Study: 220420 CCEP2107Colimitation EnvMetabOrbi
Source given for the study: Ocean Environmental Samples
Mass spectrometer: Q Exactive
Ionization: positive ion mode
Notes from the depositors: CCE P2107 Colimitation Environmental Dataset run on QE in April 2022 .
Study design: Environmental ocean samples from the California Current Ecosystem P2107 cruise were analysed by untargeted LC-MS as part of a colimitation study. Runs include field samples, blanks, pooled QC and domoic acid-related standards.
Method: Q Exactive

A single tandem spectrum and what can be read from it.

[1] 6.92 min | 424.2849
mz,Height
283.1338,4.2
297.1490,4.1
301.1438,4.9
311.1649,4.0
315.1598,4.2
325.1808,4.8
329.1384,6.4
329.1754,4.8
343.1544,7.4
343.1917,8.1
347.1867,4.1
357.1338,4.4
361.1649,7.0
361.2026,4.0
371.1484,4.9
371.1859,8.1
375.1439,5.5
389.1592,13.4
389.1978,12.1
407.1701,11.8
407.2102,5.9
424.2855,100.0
Best ion formula, uncertain: C27H38NO3+. This spectrum alone may not be enough to confirm it.
